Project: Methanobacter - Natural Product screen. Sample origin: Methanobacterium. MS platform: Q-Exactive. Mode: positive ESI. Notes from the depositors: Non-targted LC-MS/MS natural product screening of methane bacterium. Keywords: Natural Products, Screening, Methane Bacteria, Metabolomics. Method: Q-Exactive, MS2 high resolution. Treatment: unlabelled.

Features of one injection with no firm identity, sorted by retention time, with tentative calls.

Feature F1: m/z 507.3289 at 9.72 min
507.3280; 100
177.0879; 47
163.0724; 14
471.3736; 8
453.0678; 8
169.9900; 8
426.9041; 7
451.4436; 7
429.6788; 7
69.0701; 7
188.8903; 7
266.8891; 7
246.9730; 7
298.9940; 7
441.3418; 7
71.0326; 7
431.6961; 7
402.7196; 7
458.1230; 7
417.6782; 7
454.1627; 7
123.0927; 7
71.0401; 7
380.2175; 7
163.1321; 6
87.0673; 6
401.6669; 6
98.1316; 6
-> Small ions: 163.1321 C8H19O3+, 69.0701 C5H9+. No confident formula. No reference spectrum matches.

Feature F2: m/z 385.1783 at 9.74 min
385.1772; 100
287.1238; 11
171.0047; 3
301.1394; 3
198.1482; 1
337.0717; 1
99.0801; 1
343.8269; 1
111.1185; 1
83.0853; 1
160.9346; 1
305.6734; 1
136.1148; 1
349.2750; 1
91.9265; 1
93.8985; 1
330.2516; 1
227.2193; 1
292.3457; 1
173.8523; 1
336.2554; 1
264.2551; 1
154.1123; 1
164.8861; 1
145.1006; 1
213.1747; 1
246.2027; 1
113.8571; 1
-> Small ions: 145.1006 C11H13+, 83.0853 C6H11+. No confident formula. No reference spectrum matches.

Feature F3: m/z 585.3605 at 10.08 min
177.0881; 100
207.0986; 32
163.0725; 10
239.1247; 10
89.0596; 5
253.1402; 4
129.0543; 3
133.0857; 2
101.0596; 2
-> No confident formula. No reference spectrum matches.

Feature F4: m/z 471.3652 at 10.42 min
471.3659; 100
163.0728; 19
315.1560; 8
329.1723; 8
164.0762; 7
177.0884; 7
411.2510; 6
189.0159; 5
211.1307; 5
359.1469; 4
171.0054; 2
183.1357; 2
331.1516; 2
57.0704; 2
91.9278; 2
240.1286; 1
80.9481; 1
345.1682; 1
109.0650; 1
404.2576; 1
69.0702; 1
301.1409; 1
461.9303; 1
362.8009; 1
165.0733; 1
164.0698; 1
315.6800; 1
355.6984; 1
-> Small ions: 69.0702 C5H9+, 57.0704 C4H9+. No confident formula. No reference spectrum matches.

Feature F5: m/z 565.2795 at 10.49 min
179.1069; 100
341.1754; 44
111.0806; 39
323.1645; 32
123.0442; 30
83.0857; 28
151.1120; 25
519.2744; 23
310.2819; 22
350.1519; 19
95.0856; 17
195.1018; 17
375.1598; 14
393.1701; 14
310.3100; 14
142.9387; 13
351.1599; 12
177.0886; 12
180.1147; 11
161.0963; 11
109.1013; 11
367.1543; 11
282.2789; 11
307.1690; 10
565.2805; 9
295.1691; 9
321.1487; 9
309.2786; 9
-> Tentative composition C33H41O8+.
Peak assignments: m/z 83.0857 C6H11+; m/z 95.0856 C7H11+; m/z 109.1013 C8H13+; m/z 111.0806 C7H11O+; m/z 123.0442 C7H7O2+; m/z 151.1120 C10H15O+; m/z 161.0963 C11H13O+; m/z 179.1069 C11H15O2+; m/z 180.1147 C11H16O2+•; m/z 195.1018 C11H15O3+; m/z 295.1691 C20H23O2+; m/z 307.1690 C21H23O2+; m/z 321.1487 C21H21O3+; m/z 323.1645 C21H23O3+; m/z 341.1754 C21H25O4+; m/z 350.1519 C22H22O4+•; m/z 351.1599 C22H23O4+; m/z 367.1543 C22H23O5+ (loss of C11H18O3); m/z 375.1598 C24H23O4+ (loss of C9H18O4); m/z 393.1701 C24H25O5+ (loss of C9H16O3); m/z 519.2744 C32H39O6+ (loss of CH2O2); m/z 565.2805 C33H41O8+ (precursor)

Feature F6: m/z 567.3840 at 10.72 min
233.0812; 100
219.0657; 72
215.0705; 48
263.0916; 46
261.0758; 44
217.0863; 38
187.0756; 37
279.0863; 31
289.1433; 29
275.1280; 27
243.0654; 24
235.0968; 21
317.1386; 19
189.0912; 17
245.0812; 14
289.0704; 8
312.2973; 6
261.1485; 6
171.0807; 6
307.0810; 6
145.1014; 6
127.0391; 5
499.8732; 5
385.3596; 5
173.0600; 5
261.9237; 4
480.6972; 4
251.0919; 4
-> Small ions: 145.1014 C11H13+. Ranked ion formulas (unconfirmed): C30H56NaO8+ 0.13. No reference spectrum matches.

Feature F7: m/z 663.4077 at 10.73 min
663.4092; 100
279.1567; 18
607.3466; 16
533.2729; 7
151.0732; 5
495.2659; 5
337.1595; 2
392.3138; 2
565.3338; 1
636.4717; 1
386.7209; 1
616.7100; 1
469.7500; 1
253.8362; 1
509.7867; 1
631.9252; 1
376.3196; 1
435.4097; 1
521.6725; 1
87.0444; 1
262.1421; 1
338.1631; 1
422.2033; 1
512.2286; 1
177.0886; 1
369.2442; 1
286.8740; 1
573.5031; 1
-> Neutral losses: C4H8 to 607.3466. Small ions: 87.0444 C4H7O2+. No confident formula. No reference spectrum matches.

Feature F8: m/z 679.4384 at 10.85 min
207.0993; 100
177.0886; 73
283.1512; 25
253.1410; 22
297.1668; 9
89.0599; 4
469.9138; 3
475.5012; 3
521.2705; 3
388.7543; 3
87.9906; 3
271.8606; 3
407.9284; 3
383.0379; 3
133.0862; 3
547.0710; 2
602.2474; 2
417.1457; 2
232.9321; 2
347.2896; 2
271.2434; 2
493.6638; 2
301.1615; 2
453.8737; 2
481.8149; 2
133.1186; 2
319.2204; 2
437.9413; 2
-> Ranked ion formulas (unconfirmed): C36H64NaO10+ 0.15. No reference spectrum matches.

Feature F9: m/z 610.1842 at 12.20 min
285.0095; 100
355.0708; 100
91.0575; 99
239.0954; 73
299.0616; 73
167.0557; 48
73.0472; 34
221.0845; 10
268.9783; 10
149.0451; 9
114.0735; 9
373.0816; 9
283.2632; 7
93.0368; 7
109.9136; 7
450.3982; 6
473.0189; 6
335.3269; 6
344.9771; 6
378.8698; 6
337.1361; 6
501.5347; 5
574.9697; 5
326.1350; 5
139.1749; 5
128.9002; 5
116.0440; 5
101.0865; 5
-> Likely siloxane background ion.

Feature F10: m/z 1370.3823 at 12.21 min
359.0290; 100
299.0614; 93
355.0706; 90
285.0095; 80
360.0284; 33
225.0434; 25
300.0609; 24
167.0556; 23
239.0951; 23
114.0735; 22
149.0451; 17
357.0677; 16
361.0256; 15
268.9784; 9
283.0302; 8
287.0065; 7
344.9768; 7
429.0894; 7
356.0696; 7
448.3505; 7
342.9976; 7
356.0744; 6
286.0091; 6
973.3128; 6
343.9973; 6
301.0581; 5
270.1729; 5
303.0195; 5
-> Likely siloxane background ion.

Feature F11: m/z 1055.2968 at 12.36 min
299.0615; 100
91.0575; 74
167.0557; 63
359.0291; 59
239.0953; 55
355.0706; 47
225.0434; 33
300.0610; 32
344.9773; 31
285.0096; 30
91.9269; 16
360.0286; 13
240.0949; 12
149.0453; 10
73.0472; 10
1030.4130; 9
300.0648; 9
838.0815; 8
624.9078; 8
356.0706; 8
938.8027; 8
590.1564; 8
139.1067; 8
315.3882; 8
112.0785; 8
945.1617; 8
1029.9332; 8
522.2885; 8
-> Likely siloxane background ion.

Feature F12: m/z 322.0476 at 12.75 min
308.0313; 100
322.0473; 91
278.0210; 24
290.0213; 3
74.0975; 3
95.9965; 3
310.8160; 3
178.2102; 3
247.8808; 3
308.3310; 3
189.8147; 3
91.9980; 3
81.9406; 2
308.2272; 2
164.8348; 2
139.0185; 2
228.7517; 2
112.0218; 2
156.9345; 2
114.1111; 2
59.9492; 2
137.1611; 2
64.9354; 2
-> Ranked ion formulas (unconfirmed): C13H12N3O5S+ 0.11. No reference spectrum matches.
